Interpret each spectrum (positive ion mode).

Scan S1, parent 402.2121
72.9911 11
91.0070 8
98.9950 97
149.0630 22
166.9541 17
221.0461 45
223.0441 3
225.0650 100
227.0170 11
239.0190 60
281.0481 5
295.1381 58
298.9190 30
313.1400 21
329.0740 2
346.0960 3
Reads as siloxane background ion. This scan alone may not settle the call. tR 1249 s.

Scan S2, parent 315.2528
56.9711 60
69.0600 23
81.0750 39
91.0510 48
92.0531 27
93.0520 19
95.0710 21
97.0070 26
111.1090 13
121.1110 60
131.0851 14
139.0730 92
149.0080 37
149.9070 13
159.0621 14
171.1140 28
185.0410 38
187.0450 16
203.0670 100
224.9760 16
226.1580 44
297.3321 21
Ion formula probably C18H35O4+. This scan alone may not settle the call. Some main peaks are unassigned, so the spectrum may be mixed. tR 1249 s.

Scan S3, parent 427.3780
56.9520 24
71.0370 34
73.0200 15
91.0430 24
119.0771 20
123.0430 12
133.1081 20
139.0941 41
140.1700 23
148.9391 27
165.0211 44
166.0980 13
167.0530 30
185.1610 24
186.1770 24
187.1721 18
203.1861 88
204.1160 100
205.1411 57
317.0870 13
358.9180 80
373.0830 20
Ion formula probably C26H51O4+. This scan alone may not settle the call. Some main peaks are unassigned, so the spectrum may be mixed. tR 1249 s.

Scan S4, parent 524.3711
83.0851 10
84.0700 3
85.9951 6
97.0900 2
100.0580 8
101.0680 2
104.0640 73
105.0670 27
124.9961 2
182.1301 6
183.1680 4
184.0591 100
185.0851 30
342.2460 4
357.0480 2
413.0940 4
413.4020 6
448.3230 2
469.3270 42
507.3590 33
Ion formula probably C26H55NO7P+. tR 1249 s.

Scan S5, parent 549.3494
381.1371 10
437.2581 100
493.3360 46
Ion formula probably C33H51NaO3P+. This ion alone may not settle the call. tR 1249 s.

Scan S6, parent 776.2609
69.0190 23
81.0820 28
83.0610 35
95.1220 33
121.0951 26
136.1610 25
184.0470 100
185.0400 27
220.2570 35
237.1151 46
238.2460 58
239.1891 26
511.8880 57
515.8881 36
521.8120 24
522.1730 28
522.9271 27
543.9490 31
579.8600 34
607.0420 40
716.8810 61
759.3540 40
Ion formula probably C33H46NO20+. This scan alone may not settle the call. Some main peaks are unassigned, so the spectrum may be mixed. tR 1249 s.

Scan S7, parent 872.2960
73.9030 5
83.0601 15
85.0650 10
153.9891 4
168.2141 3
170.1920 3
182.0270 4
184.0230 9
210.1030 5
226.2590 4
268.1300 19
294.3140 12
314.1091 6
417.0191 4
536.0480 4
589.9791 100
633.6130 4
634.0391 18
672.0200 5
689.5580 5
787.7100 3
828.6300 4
No annotation. tR 1249 s.

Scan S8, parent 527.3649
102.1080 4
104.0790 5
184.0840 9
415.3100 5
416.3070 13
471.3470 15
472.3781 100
Ion formula probably C33H52O3P+. This scan alone may not settle the call. Some main peaks are unassigned, so the spectrum may be mixed. tR 1249 s.

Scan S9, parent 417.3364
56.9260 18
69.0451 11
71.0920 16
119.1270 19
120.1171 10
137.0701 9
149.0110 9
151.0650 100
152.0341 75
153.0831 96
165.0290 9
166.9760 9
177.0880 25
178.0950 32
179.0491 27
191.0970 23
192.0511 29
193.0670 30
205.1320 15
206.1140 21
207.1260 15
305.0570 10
Ion formula probably C27H45O3+. Some main peaks are unassigned, so the spectrum may be mixed. tR 1249 s.

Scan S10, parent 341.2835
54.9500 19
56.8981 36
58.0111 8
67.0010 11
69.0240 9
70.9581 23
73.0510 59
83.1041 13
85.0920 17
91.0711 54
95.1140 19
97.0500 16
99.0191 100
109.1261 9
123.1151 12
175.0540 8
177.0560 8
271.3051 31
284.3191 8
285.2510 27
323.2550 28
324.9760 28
Unassigned. tR 1249 s.

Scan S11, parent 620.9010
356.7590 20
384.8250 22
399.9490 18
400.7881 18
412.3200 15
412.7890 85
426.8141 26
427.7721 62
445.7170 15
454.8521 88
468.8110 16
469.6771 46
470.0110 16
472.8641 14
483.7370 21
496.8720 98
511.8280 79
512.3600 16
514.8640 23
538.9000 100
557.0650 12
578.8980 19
Reads as inorganic or metal-containing ion. tR 1250 s.

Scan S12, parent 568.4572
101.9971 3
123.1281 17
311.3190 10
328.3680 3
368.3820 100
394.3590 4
Ion formula probably C33H62NO6+. This scan alone may not settle the call. Some main peaks are unassigned, so the spectrum may be mixed. tR 1250 s.

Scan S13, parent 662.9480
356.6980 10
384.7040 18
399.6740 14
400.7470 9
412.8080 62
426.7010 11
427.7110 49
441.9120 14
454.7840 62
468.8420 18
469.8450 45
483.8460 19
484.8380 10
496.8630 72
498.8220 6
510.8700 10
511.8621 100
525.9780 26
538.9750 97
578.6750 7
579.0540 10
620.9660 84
Reads as inorganic or metal-containing ion. tR 1250 s.

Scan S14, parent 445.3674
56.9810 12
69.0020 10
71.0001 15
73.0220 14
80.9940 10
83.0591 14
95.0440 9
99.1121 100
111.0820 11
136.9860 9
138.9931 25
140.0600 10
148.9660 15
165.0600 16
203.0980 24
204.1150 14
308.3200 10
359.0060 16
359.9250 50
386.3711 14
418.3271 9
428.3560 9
Ion formula probably C29H49O3+. This scan alone may not settle the call. Some main peaks are unassigned, so the spectrum may be mixed. tR 1250 s.

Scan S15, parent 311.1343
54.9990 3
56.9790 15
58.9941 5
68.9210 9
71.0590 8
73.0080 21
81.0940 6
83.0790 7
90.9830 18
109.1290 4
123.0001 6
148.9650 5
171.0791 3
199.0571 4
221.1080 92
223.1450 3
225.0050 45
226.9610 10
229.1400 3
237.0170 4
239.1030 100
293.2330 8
Reads as siloxane background ion. This scan alone may not settle the call. tR 1250 s.

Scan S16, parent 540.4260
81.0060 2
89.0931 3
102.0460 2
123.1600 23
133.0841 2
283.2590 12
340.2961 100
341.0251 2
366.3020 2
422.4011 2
Ion formula probably C31H58NO6+. tR 1250 s.

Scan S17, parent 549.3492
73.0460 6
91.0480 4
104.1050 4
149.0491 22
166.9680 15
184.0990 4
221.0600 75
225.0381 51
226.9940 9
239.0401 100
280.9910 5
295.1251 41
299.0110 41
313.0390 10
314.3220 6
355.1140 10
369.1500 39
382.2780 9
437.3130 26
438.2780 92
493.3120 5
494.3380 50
Ion formula probably C33H51NaO3P+. This ion alone may not settle the call. Some main peaks are unassigned, so the spectrum may be mixed. tR 1250 s.

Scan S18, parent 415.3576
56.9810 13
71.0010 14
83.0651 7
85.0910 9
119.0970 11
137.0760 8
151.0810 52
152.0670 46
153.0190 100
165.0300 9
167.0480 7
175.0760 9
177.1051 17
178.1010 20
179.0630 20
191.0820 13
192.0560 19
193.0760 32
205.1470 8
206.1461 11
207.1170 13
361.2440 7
Ion formula probably C28H47O2+. This scan alone may not settle the call. Some main peaks are unassigned, so the spectrum may be mixed. tR 1251 s.

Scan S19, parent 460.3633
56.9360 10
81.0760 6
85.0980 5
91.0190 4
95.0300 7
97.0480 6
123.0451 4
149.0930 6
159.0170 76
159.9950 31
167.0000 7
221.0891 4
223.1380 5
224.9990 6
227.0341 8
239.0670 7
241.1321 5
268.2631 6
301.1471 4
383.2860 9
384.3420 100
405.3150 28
Ion formula C25H50NO6+; adduct and structure open. This scan alone may not settle the call. tR 1251 s.

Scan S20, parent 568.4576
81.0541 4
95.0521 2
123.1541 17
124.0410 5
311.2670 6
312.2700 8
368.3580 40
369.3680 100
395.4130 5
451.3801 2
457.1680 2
Ion formula probably C33H62NO6+. This scan alone may not settle the call. Some main peaks are unassigned, so the spectrum may be mixed. tR 1251 s.

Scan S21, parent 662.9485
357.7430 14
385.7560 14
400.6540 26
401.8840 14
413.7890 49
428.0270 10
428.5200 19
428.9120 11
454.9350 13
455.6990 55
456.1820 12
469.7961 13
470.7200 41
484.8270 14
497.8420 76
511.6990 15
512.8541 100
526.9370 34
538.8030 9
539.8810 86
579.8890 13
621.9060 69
Reads as inorganic or metal-containing ion. tR 1251 s.

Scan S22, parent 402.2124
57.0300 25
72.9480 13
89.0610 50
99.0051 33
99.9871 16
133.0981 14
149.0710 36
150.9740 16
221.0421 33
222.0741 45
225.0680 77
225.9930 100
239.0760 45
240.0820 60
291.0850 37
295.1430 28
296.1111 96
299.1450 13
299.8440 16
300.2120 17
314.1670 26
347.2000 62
Reads as siloxane background ion. This scan alone may not settle the call. tR 1252 s.

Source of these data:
Species: Homo sapiens
Mass spectrometer: Orbitrap Eclipse
Method: MS/MS in quadrupole linear ion trap
Material: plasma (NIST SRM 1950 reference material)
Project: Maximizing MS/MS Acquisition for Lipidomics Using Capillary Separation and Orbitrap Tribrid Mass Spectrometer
Tags: lipidomics, nanoLC, tribrid instrument
